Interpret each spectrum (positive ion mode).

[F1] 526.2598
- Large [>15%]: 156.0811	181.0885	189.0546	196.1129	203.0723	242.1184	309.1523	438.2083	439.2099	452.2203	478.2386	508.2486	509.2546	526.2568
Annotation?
Best ion formula, uncertain: C33H36NO5+. Elutes at 453 s.
Peaks:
526.2568 C33H36NO5+ precursor
508.2486 C33H34NO4+
478.2386 C32H32NO3+
438.2083 C29H28NO3+
309.1523 C23H19N+•
242.1184 C15H16NO2+
203.0723 C15H9N+•
196.1129 C14H14N+
189.0546 C11H9O3+
181.0885 C13H11N+•
156.0811 C11H10N+

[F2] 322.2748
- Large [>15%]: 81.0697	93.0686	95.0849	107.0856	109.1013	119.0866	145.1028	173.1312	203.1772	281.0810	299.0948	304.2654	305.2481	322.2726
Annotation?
Ion formula C20H36NO2+; adduct and structure open. Elutes at 454 s.

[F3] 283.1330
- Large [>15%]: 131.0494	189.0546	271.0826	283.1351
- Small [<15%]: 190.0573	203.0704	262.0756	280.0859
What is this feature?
Best ion formula, uncertain: C18H19O3+. Elutes at 463 s.
Peaks:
283.1351 C18H19O3+ precursor
203.0704 C12H11O3+
189.0546 C11H9O3+
131.0494 C9H7O+

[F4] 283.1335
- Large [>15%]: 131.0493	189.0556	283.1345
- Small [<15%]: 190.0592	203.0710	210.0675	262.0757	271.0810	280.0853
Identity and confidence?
Best ion formula, uncertain: C18H19O3+. Elutes at 464 s.
Peaks:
283.1345 C18H19O3+ precursor
203.0710 C12H11O3+
189.0556 C11H9O3+
131.0493 C9H7O+

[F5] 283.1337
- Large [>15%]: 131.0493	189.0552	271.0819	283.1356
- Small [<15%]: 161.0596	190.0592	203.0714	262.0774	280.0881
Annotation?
Best ion formula, uncertain: C18H19O3+. Elutes at 465 s.
Peaks:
283.1356 C18H19O3+ precursor
203.0714 C12H11O3+
189.0552 C11H9O3+
161.0596 C10H9O2+
131.0493 C9H7O+

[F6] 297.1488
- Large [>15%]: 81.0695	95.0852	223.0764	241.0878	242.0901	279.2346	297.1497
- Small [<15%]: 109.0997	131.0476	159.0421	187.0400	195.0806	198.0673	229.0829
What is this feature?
C19H21O3+; most likely C19H20O3 as [M+H]+. No structure assigned. Elutes at 470 s.

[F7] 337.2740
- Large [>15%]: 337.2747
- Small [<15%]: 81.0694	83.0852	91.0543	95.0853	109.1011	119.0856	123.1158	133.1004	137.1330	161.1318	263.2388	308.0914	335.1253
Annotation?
A weak lead: MG 18:2, C21H38O4, [M+H-H2O]+. Elutes at 477 s.
Peaks:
337.2747 C21H37O3+ precursor
161.1318 C12H17+
137.1330 C10H17+
133.1004 C10H13+
119.0856 C9H11+
109.1011 C8H13+
95.0853 C7H11+
91.0543 C7H7+
83.0852 C6H11+
81.0694 C6H9+

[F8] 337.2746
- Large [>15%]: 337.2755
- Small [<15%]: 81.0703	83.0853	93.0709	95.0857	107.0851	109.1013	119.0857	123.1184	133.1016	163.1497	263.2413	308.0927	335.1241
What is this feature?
C21H37O3+; most likely C21H38O4 as [M+H-H2O]+. No structure assigned. Elutes at 478 s.
Peaks:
337.2755 C21H37O3+ precursor
133.1016 C10H13+
119.0857 C9H11+
109.1013 C8H13+
107.0851 C8H11+
95.0857 C7H11+
93.0709 C7H9+
83.0853 C6H11+
81.0703 C6H9+

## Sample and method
Species: Citrus sinensis
MS platform: maXis 4G
Preparation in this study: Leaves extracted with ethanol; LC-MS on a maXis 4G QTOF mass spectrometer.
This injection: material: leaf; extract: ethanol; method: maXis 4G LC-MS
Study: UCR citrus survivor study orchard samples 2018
